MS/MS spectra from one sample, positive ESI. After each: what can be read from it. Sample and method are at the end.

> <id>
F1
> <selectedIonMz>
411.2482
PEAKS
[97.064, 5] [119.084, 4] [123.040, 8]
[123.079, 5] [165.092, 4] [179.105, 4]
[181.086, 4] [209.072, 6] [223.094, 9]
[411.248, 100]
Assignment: Tentatively 3,12-Diketocholanic acid, CC(CCC(=O)O)C1CCC2C3CCC4CC(=O)CCC4(C)C3CC(=O)C12C (C24H36O4, [M+Na]+). A better scan would help confirm this. (p = 0.52). Observed at 6.2 min.
Assigned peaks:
- 123.040: C5H8NaO2+
- 165.092: C10H13O2+
- 181.086: C10H13O3+
- 223.094: C10H16NaO4+
- 411.248: C24H36NaO4+ (precursor)
Ranked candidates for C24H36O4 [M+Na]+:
- 0.52 3,12-Diketocholanic acid, CC(CCC(=O)O)C1CCC2C3CCC4CC(=O)CCC4(C)C3CC(=O)C12C
- 0.48 something else

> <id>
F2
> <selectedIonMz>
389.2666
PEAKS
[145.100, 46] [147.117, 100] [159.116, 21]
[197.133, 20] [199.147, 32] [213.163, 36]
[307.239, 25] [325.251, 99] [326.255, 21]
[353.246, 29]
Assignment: Ion formula probably C24H37O4+. A better scan would help confirm this. (p = 0.82). Observed at 6.2 min.
Assigned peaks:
- 145.100: C11H13+
- 147.117: C11H15+
- 159.116: C12H15+
- 197.133: C15H17+
- 199.147: C15H19+
- 213.163: C16H21+
- 307.239: C23H31+ loss of CH6O4
- 325.251: C23H33O+ loss of CH2O2 + H2O
- 353.246: C24H33O2+ loss of 2 H2O

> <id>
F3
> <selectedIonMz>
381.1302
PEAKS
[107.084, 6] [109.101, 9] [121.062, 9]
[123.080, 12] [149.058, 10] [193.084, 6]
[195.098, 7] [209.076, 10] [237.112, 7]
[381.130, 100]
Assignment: Ion formula probably C20H22NaO6+. (p = 0.54). Observed at 6.5 min.
Assigned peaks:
- 121.062: C6H10NaO+
- 123.080: C8H11O+
- 149.058: C7H10NaO2+
- 193.084: C9H14NaO3+
- 195.098: C9H16NaO3+
- 381.130: C20H22NaO6+ (precursor)

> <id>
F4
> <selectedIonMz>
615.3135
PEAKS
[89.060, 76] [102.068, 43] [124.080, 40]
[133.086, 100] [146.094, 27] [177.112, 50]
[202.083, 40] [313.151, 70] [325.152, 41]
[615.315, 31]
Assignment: Ion C33H44N4NaO6+, likely [M+Na]+ of C33H44N4O6; structure open. A better scan would help confirm this. (p = 0.84). Observed at 5.8 min.
Ranked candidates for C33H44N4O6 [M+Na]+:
- 0.43 Urobilinogen, CCC1=C(C)C(Cc2[nH]c(Cc3[nH]c(CC4NC(=O)C(C)=C4CC)c(C)c3CCC(=O)O)c(CCC(=O)O)c2C)NC1=O
- 0.08 CCC1=C(C)C(Cc2[nH]c(Cc3[nH]c(CC4NC(=O)C(CC)=C4C)c(C)c3CCC(=O)O)c(CCC(=O)O)c2C)NC1=O
- 0.49 something else

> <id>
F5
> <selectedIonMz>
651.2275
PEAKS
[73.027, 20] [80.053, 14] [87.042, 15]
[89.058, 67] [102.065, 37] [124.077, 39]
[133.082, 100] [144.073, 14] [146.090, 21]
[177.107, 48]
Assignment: Fragments with one fitting formula: 124.077 C7H10NO+, 102.065 C3H8N3O+, 73.027 C3H5O2+. No confident formula. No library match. Observed at 5.6 min.

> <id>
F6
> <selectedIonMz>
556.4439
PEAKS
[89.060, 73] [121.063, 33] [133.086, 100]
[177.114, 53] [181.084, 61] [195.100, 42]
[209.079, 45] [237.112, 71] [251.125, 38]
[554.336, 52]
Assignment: Ion formula probably C28H62NO9+. Observed at 7.5 min.

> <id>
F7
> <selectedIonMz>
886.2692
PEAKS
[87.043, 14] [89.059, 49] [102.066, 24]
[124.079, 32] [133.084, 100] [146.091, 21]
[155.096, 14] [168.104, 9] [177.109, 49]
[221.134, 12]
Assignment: Fragments with one fitting formula: 146.091 C5H12N3O2+, 89.059 C4H9O2+, 87.043 C4H7O2+. Commonly read as 89.059 (polyethylene glycol unit), though other structures fit. No confident formula. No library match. Observed at 5.5 min.

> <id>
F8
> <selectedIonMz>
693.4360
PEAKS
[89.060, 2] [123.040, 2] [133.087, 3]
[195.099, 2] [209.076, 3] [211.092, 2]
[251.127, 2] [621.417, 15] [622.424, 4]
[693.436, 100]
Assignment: Fragments with one fitting formula: 89.060 C4H9O2+. No confident formula. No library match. Observed at 6.4 min.

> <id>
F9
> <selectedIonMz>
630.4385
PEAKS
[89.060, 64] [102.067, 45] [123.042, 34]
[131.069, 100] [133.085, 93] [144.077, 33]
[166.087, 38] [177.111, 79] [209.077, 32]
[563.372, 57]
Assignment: Fragments with one fitting formula: 89.060 C4H9O2+. Commonly read as 89.060 (polyethylene glycol unit), though other structures fit. No confident formula. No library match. Observed at 6.1 min.

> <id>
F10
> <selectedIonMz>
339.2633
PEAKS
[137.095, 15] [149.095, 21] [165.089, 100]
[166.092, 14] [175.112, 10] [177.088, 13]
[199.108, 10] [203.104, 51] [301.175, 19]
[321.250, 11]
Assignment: No confident formula. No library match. Observed at 5.7 min.

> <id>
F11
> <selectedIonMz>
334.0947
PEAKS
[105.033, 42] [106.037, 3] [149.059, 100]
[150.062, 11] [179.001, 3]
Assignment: Ranked ion formulas (unconfirmed): C15H17N3O4P+ (score 0.10, explains 100%). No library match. Observed at 6.5 min.

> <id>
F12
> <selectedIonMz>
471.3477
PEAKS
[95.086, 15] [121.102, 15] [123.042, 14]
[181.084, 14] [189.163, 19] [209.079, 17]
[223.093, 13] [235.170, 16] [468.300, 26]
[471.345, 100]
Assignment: Composition C30H47O4+; not identified further. (p = 0.95). Observed at 7.3 min.
Assigned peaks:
- 95.086: C7H11+
- 121.102: C9H13+
- 181.084: C10H13O3+
- 189.163: C14H21+
- 209.079: C11H13O4+
- 235.170: C15H23O2+
- 471.345: C30H47O4+ (precursor)
Ranked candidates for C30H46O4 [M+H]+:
- 0.23 enoxolone, CC1(C(=O)O)CCC2(C)CCC3(C)C(=CC(=O)C4C5(C)CCC(O)C(C)(C)C5CCC43C)C2C1
- 0.03 CC1(OC=O)CCC2(C)CCC3(C)C(=CC(=O)C4C5(C)CCC(O)C(C)(C)C5CCC43C)C2C1
- 0.74 something else

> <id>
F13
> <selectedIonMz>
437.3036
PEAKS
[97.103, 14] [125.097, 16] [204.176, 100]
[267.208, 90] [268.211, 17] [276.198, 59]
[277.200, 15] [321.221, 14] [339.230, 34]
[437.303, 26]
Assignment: Ion formula probably C24H41N2O5+. (p = 0.64). Observed at 5.7 min.
Assigned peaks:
- 97.103: C7H13+
- 125.097: C8H13O+
- 204.176: C14H22N+
- 267.208: C15H27N2O2+
- 276.198: C17H26NO2+
- 437.303: C24H41N2O5+ (precursor)

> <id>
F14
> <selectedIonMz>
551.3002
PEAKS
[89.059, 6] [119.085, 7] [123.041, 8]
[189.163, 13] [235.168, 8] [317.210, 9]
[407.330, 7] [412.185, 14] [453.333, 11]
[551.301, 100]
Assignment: Ion C30H47O7S+, likely [M+H]+ of C30H46O7S; structure open. Likely class: Prenol lipids. A better scan would help confirm this. (p = 0.91). Observed at 6.2 min.
Assigned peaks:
- 119.085: C9H11+
- 189.163: C14H21+
- 235.168: C15H23O2+
- 317.210: C20H29O3+
- 407.330: C29H43O+
- 453.333: C30H45O3+ loss of H2O4S
- 551.301: C30H47O7S+ (precursor)
Ranked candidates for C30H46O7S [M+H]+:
- 0.18 CC1(C(=O)O)CCC2(C)CCC3(C)C(=CC(=O)C4C5(C)CCC(OS(=O)(=O)O)C(C)(C)C5CCC43C)C2C1 (in silico)
- 0.82 something else

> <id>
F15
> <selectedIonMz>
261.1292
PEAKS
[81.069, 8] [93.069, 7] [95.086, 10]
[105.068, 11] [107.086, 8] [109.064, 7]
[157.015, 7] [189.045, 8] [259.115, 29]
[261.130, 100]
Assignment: Fragments with one fitting formula: 95.086 C7H11+. No confident formula. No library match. Observed at 6.5 min.

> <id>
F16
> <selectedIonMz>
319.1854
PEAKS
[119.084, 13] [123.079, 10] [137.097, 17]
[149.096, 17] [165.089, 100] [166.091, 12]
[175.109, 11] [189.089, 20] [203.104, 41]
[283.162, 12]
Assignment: Ranked ion formulas (unconfirmed): C14H27N2O6+ (score 0.76, explains 74%). If right, neutral C14H26N2O6, [M+H]+. Under C14H27N2O6+: fragment formulas: 203.104 C8H15N2O4+, 189.089 C7H13N2O4+, 175.109 C7H15N2O3+, 165.089 C5H13N2O4+, 149.096 C10H13O+, 137.097 C9H13O+. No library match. Observed at 5.7 min.

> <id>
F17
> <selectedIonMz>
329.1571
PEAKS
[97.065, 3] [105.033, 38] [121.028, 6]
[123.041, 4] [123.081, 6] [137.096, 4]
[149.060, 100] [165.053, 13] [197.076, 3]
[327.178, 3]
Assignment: Ranked ion formulas (unconfirmed): C14H26NaO7+ (score 0.11, explains 80%). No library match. Observed at 6.6 min.

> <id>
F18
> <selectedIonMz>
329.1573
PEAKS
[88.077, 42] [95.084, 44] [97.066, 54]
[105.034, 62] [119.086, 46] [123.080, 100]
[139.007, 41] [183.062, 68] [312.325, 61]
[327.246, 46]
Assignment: Fragments with one fitting formula: 119.086 C9H11+, 97.066 C6H9O+, 88.077 C4H10NO+. No confident formula. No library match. Observed at 7.1 min.

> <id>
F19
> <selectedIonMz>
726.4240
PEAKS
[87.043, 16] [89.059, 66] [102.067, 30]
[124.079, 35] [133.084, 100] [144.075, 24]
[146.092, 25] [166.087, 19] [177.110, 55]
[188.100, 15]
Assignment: Fragments with one fitting formula: 89.059 C4H9O2+, 87.043 C4H7O2+. Commonly read as 89.059 (polyethylene glycol unit), though other structures fit. No confident formula. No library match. Observed at 5.7 min.

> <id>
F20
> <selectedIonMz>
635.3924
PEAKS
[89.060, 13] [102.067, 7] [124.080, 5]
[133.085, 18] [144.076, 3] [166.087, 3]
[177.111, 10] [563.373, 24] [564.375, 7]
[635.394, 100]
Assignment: Fragments with one fitting formula: 89.060 C4H9O2+. Commonly read as 89.060 (polyethylene glycol unit), though other structures fit. No confident formula. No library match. Observed at 6.1 min.

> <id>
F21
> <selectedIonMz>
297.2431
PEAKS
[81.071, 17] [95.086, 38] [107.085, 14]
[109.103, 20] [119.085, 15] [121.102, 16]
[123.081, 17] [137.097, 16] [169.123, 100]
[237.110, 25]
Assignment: Ion formula probably C18H33O3+. A better scan would help confirm this. (p = 0.78). Observed at 7.4 min.
Assigned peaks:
- 81.071: C6H9+
- 95.086: C7H11+
- 107.085: C8H11+
- 109.103: C8H13+
- 119.085: C9H11+
- 121.102: C9H13+
- 123.081: C8H11O+
- 137.097: C9H13O+
- 169.123: C10H17O2+

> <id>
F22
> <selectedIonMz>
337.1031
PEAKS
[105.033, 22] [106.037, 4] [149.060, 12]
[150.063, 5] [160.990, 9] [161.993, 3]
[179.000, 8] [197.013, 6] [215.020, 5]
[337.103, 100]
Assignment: [M+Na]+ of C18H18O5, probably Diethylene glycol dibenzoate, O=C(OCCOCCOC(=O)c1ccccc1)c1ccccc1. Likely class: Benzene and substituted derivatives. (p = 0.86). Observed at 6.4 min.
Assigned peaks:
- 105.033: C7H5O+ benzoyl
- 149.060: C9H9O2+
- 337.103: C18H18NaO5+ (precursor)
Ranked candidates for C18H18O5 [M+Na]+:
- 0.86 Diethylene glycol dibenzoate, O=C(OCCOCCOC(=O)c1ccccc1)c1ccccc1
- 0.14 something else

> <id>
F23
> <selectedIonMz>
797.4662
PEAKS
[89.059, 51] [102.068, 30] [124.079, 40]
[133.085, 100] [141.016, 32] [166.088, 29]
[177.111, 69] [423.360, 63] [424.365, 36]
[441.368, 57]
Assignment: Tentatively Soyasaponin III, CC1(C)CC(O)C2(C)CCC3(C)C(=CCC4C5(C)CCC(OC6OC(C(=O)O)C(O)C(O)C6OC6OC(CO)C(O)C(O)C6O)C(C)(CO)C5CCC43C)C2C1 or a related isomer (C42H68O14, [M+H]+). A better scan would help confirm this. (p = 0.62). Observed at 5.9 min.
Assigned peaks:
- 89.059: C4H9O2+
- 133.085: C6H13O3+
- 177.111: C8H17O4+
- 423.360: C30H47O+
Ranked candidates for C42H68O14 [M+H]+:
- 0.62 Soyasaponin III, CC1(C)CC(O)C2(C)CCC3(C)C(=CCC4C5(C)CCC(OC6OC(C(=O)O)C(O)C(O)C6OC6OC(CO)C(O)C(O)C6O)C(C)(CO)C5CCC43C)C2C1
- 0.06 CC1(C)CC2C3=CCC4C5(C)CCC(OC6OC(C(=O)O)C(O)C(O)C6OC6OC(CO)C(O)C(O)C6O)C(C)(CO)C5CCC4(C)C3(C)CCC2(C)CC1O
- 0.32 something else

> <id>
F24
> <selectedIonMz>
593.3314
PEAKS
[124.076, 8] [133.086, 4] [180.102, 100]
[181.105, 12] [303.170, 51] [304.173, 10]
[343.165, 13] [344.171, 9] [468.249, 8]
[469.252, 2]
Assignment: Tentatively Urobilinogen, CCC1=C(C)C(Cc2[nH]c(Cc3[nH]c(CC4NC(=O)C(C)=C4CC)c(C)c3CCC(=O)O)c(CCC(=O)O)c2C)NC1=O (C33H44N4O6, [M+H]+). Likely class: Tetrapyrroles and derivatives. A better scan would help confirm this. (p = 0.59). Observed at 5.8 min.
Assigned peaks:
- 124.076: C7H10NO+
- 180.102: C10H14NO2+
- 468.249: C26H34N3O5+
Ranked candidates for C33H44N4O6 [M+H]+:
- 0.59 Urobilinogen, CCC1=C(C)C(Cc2[nH]c(Cc3[nH]c(CC4NC(=O)C(C)=C4CC)c(C)c3CCC(=O)O)c(CCC(=O)O)c2C)NC1=O
- 0.05 CCC1=C(C)C(Cc2[nH]c(Cc3[nH]c(CC4NC(=O)C(CC)=C4C)c(C)c3CCC(=O)O)c(CCC(=O)O)c2C)NC1=O
- 0.36 something else

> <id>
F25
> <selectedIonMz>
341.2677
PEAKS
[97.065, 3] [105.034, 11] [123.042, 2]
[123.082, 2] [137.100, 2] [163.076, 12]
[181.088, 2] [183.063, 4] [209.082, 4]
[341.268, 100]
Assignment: Ion formula probably C20H37O4+. A better scan would help confirm this. (p = 0.75). Observed at 7.4 min.
Assigned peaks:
- 97.065: C6H9O+
- 105.034: C7H5O+
- 163.076: C10H11O2+
- 181.088: C10H13O3+
- 341.268: C20H37O4+ (precursor)

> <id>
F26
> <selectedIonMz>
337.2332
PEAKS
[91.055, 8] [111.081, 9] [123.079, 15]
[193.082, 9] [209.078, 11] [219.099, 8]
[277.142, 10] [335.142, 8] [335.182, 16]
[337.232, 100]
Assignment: Ion C18H34NaO4+, likely [M+Na]+ of C18H34O4; structure open. This ion alone may not settle the call. (p = 0.70). Observed at 6.2 min.
Assigned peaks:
- 91.055: C7H7+
- 111.081: C7H11O+
- 193.082: C9H14NaO3+
- 209.078: C9H14NaO4+
- 337.232: C18H34NaO4+ (precursor)

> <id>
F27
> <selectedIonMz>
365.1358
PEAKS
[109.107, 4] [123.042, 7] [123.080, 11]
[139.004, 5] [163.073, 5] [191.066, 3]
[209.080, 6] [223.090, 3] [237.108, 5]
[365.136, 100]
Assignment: Ion formula probably C20H22NaO5+. (p = 0.54). Observed at 7.0 min.
Assigned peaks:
- 123.042: C5H8NaO2+
- 163.073: C8H12NaO2+
- 365.136: C20H22NaO5+ (precursor)

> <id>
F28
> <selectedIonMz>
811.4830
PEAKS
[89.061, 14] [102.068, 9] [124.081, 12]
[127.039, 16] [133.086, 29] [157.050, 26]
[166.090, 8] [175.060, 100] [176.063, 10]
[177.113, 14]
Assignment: Fragments with one fitting formula: 89.061 C4H9O2+. No confident formula. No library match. Observed at 5.8 min.

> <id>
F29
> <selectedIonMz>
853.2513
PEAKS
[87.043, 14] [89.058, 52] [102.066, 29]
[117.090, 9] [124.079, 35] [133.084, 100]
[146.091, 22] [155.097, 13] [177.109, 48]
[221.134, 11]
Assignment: Fragments with one fitting formula: 146.091 C5H12N3O2+, 89.058 C4H9O2+, 87.043 C4H7O2+. Commonly read as 89.058 (polyethylene glycol unit), though other structures fit. No confident formula. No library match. Observed at 5.5 min.

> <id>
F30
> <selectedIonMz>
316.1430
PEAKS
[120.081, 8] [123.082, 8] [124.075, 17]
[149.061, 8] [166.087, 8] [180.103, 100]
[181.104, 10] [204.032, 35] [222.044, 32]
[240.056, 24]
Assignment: Reads as calcium adduct ion (CaC13H26NO5+). (p = 0.51). Observed at 5.8 min.

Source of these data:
Species: Homo sapiens
Mass spectrometer: maXis
Run details: method: C18 RP-UHPLC, positive ESI, Bruker maXis Impact HD; extract: 90% ethanol, resuspended in 50% methanol; material: feces (swab extract)
Dataset: feeding study
Accession: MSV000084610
